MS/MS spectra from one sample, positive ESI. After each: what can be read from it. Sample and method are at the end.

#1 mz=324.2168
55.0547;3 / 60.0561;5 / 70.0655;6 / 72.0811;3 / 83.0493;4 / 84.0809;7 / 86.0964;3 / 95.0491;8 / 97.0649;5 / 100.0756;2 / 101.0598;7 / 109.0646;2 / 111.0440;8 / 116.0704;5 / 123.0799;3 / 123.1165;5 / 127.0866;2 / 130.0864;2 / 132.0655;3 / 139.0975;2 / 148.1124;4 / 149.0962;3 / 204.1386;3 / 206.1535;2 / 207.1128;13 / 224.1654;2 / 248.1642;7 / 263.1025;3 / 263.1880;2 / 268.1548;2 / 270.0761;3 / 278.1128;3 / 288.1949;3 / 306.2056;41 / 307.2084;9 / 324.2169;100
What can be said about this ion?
Likely formula C18H29NO4 ([M+H]+, ion C18H30NO4+). Confidence 0.74. It comes off at 1.5 min.
Fragment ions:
- 55.0547 = C4H7+
- 70.0655 = C4H8N+
- 72.0811 = C4H10N+
- 83.0493 = C5H7O+
- 84.0809 = C5H10N+
- 86.0964 = C5H12N+
- 95.0491 = C6H7O+
- 97.0649 = C6H9O+
- 100.0756 = C5H10NO+
- 101.0598 = C5H9O2+
- 109.0646 = C7H9O+
- 111.0440 = C6H7O2+
- 116.0704 = C5H10NO2+
- 123.0799 = C8H11O+
- 123.1165 = C9H15+
- 130.0864 = C6H12NO2+
- 132.0655 = C5H10NO3+
- 148.1124 = C10H14N+
- 149.0962 = C10H13O+
- 204.1386 = C13H18NO+
- 206.1535 = C13H20NO+
- 224.1654 = C13H22NO2+
- 248.1642 = C15H22NO2+
- 268.1548 = C14H22NO4+
- 288.1949 = C18H26NO2+
- 306.2056 = C18H28NO3+
- 324.2169 = precursor

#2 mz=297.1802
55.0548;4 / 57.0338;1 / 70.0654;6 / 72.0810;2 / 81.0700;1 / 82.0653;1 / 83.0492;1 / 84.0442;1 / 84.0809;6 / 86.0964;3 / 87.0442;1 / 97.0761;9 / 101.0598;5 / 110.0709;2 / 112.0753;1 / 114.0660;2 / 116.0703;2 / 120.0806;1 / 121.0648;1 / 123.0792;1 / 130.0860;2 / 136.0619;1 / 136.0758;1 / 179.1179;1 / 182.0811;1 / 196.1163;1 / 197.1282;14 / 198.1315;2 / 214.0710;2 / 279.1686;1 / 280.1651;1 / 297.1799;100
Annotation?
Best ion formula, uncertain: C15H25N2O4+. A better scan would help confirm this. Confidence 0.79. It comes off at 1.7 min.
Fragment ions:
- 55.0548 = C4H7+
- 57.0338 = C3H5O+
- 70.0654 = C4H8N+
- 72.0810 = C4H10N+
- 81.0700 = C6H9+
- 82.0653 = C5H8N+
- 83.0492 = C5H7O+
- 84.0442 = C4H6NO+
- 84.0809 = C5H10N+
- 86.0964 = C5H12N+
- 87.0442 = C4H7O2+
- 97.0761 = C5H9N2+
- 101.0598 = C5H9O2+
- 112.0753 = C6H10NO+
- 116.0703 = C5H10NO2+
- 120.0806 = C8H10N+
- 121.0648 = C8H9O+
- 130.0860 = C6H12NO2+
- 136.0758 = C8H10NO+
- 179.1179 = C10H15N2O+
- 182.0811 = C9H12NO3+
- 197.1282 = C10H17N2O2+
- 279.1686 = C15H23N2O3+
- 297.1799 = precursor

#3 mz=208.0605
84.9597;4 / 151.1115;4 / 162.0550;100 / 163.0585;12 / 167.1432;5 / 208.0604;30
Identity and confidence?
Likely formula C10H9NO4 ([M+H]+, ion C10H10NO4+). Confidence 0.89. It comes off at 1.8 min.
Fragment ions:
- 162.0550 = C9H8NO2+
- 208.0604 = precursor

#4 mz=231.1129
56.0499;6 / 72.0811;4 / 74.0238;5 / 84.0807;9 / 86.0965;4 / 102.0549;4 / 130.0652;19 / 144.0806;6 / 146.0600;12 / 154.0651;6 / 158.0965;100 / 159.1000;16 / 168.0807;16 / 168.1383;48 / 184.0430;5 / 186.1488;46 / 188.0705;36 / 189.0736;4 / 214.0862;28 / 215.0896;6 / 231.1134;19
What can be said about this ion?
Likely Tetrahydroharman-3-carboxylic acid, CC1NC(C(=O)O)Cc2c1[nH]c1ccccc21 (C13H14N2O2, [M+H]+). Likely class: Harmala alkaloids. Confidence 0.71. It comes off at 1.9 min.
Fragment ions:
- 56.0499 = C3H6N+
- 72.0811 = C4H10N+
- 74.0238 = C2H4NO2+
- 84.0807 = C5H10N+
- 102.0549 = C4H8NO2+
- 130.0652 = C9H8N+ indolylmethyl (quinolinium)
- 144.0806 = C10H10N+
- 146.0600 = C9H8NO+
- 154.0651 = C11H8N+
- 158.0965 = C11H12N+
- 168.0807 = C12H10N+
- 188.0705 = C11H10NO2+
- 214.0862 = C13H12NO2+
- 231.1134 = precursor
Chance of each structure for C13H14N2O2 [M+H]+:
- Tetrahydroharman-3-carboxylic acid, CC1NC(C(=O)O)Cc2c1[nH]c1ccccc21 (71%)
- other (29%)

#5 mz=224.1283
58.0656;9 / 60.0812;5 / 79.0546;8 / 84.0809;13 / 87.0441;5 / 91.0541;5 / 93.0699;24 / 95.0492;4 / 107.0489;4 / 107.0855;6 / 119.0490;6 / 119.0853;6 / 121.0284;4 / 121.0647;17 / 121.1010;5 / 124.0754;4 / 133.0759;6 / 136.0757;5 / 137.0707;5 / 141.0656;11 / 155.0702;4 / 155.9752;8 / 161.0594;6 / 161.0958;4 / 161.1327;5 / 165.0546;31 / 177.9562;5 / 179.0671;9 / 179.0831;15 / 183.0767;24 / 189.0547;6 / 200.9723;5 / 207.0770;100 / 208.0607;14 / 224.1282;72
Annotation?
Best ion formula, uncertain: C12H18NO3+. It comes off at 1.5 min.

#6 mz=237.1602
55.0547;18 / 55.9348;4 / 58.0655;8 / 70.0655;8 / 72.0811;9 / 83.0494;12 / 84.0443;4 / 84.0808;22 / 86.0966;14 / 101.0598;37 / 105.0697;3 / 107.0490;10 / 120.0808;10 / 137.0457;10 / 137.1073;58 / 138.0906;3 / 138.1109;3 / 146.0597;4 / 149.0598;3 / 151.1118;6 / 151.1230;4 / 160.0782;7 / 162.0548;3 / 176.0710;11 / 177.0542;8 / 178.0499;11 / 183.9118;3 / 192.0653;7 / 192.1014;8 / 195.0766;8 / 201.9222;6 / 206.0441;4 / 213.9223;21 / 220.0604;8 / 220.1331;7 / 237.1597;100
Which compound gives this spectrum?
Best ion formula, uncertain: C13H21N2O2+. Confidence 0.85. It comes off at 1.4 min.
Fragment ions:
- 55.0547 = C4H7+
- 58.0655 = C3H8N+
- 70.0655 = C4H8N+
- 72.0811 = C4H10N+
- 83.0494 = C5H7O+
- 84.0443 = C4H6NO+
- 84.0808 = C5H10N+
- 86.0966 = C5H12N+
- 101.0598 = C5H9O2+
- 105.0697 = C8H9+
- 107.0490 = C7H7O+
- 120.0808 = C8H10N+
- 137.1073 = C8H13N2+
- 138.0906 = C8H12NO+
- 149.0598 = C9H9O2+
- 151.1118 = C10H15O+
- 151.1230 = C9H15N2+
- 192.1014 = C11H14NO2+
- 220.1331 = C13H18NO2+
- 237.1597 = precursor

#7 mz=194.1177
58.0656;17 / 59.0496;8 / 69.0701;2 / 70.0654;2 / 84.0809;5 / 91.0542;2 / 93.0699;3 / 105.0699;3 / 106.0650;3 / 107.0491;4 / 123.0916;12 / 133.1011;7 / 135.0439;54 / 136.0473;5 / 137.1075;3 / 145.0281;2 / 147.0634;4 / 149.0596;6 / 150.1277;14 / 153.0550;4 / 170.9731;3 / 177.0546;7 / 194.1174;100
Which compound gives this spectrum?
Likely formula C11H15NO2 ([M+H]+, ion C11H16NO2+). Confidence 0.80. It comes off at 1.7 min.
Fragment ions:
- 58.0656 = C3H8N+
- 59.0496 = C3H7O+
- 69.0701 = C5H9+
- 70.0654 = C4H8N+
- 84.0809 = C5H10N+
- 91.0542 = C7H7+
- 93.0699 = C7H9+
- 105.0699 = C8H9+
- 106.0650 = C7H8N+
- 107.0491 = C7H7O+
- 135.0439 = C8H7O2+
- 149.0596 = C9H9O2+
- 150.1277 = C10H16N+
- 194.1174 = precursor
Chance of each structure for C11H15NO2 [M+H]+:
- Butyl 4-aminobenzoate, CCCCOC(=O)c1ccc(N)cc1 (6%)
- CNC(C)Cc1cccc(C(=O)O)c1 (in silico) (4%)
- 1,3-Benzodioxolylbutanamine, CCC(N)Cc1ccc2c(c1)OCO2 (3%)
- other (87%)

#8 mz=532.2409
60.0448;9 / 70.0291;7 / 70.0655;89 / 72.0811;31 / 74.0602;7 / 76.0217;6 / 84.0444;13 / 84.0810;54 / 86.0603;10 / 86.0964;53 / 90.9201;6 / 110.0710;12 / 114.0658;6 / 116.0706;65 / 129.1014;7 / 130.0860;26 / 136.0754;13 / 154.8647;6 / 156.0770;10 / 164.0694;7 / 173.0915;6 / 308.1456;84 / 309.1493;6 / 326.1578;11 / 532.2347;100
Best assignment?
By mass alone: 173.0915 C7H13N2O3+, 116.0706 C5H10NO2+, 114.0658 C4H8N3O+, 110.0710 C5H8N3+, 86.0964 C5H12N+, 86.0603 C4H8NO+, 84.0810 C5H10N+, 84.0444 C4H6NO+, 74.0602 C3H8NO+, 72.0811 C4H10N+, 70.0655 C4H8N+, 70.0291 C3H4NO+, 60.0448 C2H6NO+. No confident formula. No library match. It comes off at 1.8 min.

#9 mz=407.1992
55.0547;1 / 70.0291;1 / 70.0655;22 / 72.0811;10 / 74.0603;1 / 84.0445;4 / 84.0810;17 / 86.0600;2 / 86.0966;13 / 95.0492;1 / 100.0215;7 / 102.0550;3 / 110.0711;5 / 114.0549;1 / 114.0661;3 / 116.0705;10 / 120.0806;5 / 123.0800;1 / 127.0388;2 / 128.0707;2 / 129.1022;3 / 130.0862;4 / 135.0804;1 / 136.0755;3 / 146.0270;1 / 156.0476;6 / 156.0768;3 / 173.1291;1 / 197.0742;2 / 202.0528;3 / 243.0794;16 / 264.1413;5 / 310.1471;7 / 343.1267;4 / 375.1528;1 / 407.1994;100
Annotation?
By mass alone: 120.0806 C8H10N+, 116.0705 C5H10NO2+, 114.0549 C5H8NO2+, 102.0550 C4H8NO2+, 86.0966 C5H12N+, 86.0600 C4H8NO+, 84.0810 C5H10N+, 84.0445 C4H6NO+, 74.0603 C3H8NO+, 72.0811 C4H10N+, 70.0655 C4H8N+, 70.0291 C3H4NO+, 55.0547 C4H7+. No confident formula. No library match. It comes off at 2.0 min.

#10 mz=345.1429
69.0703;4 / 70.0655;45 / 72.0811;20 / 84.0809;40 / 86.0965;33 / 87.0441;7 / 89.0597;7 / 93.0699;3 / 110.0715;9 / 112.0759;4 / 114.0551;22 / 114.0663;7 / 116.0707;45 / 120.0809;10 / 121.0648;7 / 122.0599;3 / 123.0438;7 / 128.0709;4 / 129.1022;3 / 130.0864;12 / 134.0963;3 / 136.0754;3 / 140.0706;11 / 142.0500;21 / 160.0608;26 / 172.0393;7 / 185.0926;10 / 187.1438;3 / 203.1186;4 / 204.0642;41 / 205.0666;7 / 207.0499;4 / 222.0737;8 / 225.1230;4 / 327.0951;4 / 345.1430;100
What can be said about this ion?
Best ion formula, uncertain: C18H21N2O5+. The call may need more than this one scan. Confidence 0.55. It comes off at 2.1 min.
Fragment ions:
- 69.0703 = C5H9+
- 70.0655 = C4H8N+
- 72.0811 = C4H10N+
- 84.0809 = C5H10N+
- 86.0965 = C5H12N+
- 87.0441 = C4H7O2+
- 93.0699 = C7H9+
- 112.0759 = C6H10NO+
- 114.0551 = C5H8NO2+
- 116.0707 = C5H10NO2+
- 120.0809 = C8H10N+
- 121.0648 = C8H9O+
- 122.0599 = C7H8NO+
- 123.0438 = C7H7O2+
- 128.0709 = C6H10NO2+
- 129.1022 = C6H13N2O+
- 130.0864 = C6H12NO2+
- 134.0963 = C9H12N+
- 136.0754 = C8H10NO+
- 140.0706 = C7H10NO2+
- 142.0500 = C6H8NO3+
- 160.0608 = C6H10NO4+
- 172.0393 = C10H6NO2+
- 185.0926 = C8H13N2O3+
- 203.1186 = C12H15N2O+
- 204.0642 = C11H10NO3+
- 225.1230 = C11H17N2O3+
- 345.1430 = precursor
Chance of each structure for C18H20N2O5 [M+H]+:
- Tyr-Tyr, NC(Cc1ccc(O)cc1)C(=O)NC(Cc1ccc(O)cc1)C(=O)O (38%)
- other (62%)

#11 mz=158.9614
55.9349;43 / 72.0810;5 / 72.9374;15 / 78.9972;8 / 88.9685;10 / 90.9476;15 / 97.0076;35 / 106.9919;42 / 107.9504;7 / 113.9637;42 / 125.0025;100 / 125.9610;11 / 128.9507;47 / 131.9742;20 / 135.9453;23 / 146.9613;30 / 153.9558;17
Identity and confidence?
Likely inorganic or metal-containing ion. Confidence 0.80. It comes off at 1.5 min.

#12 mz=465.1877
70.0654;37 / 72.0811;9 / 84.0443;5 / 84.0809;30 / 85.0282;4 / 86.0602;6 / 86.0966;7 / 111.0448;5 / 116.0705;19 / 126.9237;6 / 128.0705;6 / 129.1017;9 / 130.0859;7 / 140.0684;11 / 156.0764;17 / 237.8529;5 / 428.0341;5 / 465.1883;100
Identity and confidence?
By mass alone: 156.0764 C6H10N3O2+, 116.0705 C5H10NO2+, 111.0448 C6H7O2+, 86.0966 C5H12N+, 86.0602 C4H8NO+, 85.0282 C4H5O2+, 84.0809 C5H10N+, 84.0443 C4H6NO+, 72.0811 C4H10N+, 70.0654 C4H8N+. Candidate ion formulas, none certain: C23H25N6O5+ 0.09. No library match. It comes off at 1.5 min.

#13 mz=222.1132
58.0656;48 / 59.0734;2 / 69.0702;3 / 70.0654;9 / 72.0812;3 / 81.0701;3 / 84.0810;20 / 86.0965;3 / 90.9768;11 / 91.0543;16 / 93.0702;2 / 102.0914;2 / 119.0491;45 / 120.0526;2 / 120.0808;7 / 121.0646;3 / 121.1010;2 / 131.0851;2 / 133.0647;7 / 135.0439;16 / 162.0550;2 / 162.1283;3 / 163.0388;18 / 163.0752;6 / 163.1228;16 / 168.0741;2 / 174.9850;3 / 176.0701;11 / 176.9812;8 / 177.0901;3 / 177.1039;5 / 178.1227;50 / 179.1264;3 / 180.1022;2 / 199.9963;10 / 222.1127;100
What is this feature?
Best ion formula, uncertain: C12H16NO3+. Confidence 0.74. It comes off at 1.6 min.
Fragment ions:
- 58.0656 = C3H8N+
- 69.0702 = C5H9+
- 70.0654 = C4H8N+
- 72.0812 = C4H10N+
- 81.0701 = C6H9+
- 84.0810 = C5H10N+
- 86.0965 = C5H12N+
- 91.0543 = C7H7+
- 93.0702 = C7H9+
- 102.0914 = C5H12NO+
- 119.0491 = C8H7O+
- 120.0808 = C8H10N+
- 121.0646 = C8H9O+
- 131.0851 = C10H11+
- 133.0647 = C9H9O+
- 135.0439 = C8H7O2+
- 162.0550 = C9H8NO2+
- 163.0388 = C9H7O3+
- 163.0752 = C10H11O2+
- 176.0701 = C10H10NO2+
- 177.0901 = C11H13O2+
- 178.1227 = C11H16NO+
- 180.1022 = C10H14NO2+
- 222.1127 = precursor

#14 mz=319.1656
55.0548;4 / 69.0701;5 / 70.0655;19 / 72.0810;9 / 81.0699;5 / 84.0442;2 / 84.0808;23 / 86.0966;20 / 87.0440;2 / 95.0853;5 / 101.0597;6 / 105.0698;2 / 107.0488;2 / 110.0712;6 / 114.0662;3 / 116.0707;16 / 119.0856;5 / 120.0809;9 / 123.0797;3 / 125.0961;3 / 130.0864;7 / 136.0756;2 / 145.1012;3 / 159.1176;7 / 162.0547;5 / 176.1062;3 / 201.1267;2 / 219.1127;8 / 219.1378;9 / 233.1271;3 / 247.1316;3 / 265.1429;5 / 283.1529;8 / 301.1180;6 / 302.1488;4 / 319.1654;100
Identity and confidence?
Best ion formula, uncertain: C17H23N2O4+. A better scan would help confirm this. Confidence 0.60. It comes off at 2.0 min.
Fragment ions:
- 55.0548 = C4H7+
- 69.0701 = C5H9+
- 70.0655 = C4H8N+
- 72.0810 = C4H10N+
- 81.0699 = C6H9+
- 84.0442 = C4H6NO+
- 84.0808 = C5H10N+
- 86.0966 = C5H12N+
- 87.0440 = C4H7O2+
- 95.0853 = C7H11+
- 101.0597 = C5H9O2+
- 105.0698 = C8H9+
- 107.0488 = C7H7O+
- 116.0707 = C5H10NO2+
- 119.0856 = C9H11+
- 120.0809 = C8H10N+
- 123.0797 = C8H11O+
- 125.0961 = C8H13O+
- 130.0864 = C6H12NO2+
- 136.0756 = C8H10NO+
- 145.1012 = C11H13+
- 159.1176 = C12H15+
- 162.0547 = C9H8NO2+
- 176.1062 = C11H14NO+
- 201.1267 = C14H17O+
- 219.1127 = C12H15N2O2+
- 219.1378 = C14H19O2+
- 233.1271 = C13H17N2O2+
- 247.1316 = C15H19O3+
- 265.1429 = C15H21O4+
- 319.1654 = precursor

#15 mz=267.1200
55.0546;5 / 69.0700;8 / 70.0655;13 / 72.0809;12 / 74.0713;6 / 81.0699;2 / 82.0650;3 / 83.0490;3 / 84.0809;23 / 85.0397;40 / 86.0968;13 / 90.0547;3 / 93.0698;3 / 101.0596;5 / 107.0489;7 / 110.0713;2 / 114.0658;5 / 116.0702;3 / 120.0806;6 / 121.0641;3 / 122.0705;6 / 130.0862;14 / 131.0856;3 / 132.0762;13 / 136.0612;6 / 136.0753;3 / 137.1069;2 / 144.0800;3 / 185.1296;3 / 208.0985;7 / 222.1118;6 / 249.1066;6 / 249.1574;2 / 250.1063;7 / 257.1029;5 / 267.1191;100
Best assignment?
Candidate ion formulas, none certain: C10H15N6O3+ 0.70. If right, neutral C10H14N6O3, [M+H]+. Under C10H15N6O3+: main product ions: 137.1069 C8H13N2+, 136.0612 C5H6N5+, 132.0762 C4H10N3O2+, 130.0862 C6H12NO2+, 122.0705 C6H8N3+, 116.0702 C5H10NO2+, 114.0658 C4H8N3O+, 110.0713 C5H8N3+, 101.0596 C5H9O2+, 90.0547 C3H8NO2+, 86.0968 C5H12N+, 85.0397 C3H5N2O+, 84.0809 C5H10N+, 83.0490 C5H7O+, 82.0650 C5H8N+, 81.0699 C6H9+, 72.0809 C4H10N+, 70.0655 C4H8N+, 69.0700 C5H9+, 55.0546 C4H7+. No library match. It comes off at 1.8 min.

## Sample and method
Sample origin: Mus musculus
Instrument: Q Exactive
Study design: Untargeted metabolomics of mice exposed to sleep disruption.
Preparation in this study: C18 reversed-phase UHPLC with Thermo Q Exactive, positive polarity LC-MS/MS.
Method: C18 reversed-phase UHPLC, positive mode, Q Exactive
Strain: C57BL/6N
Treatment: sleep disruption (group not specified)
Project: ONR MouseStudy
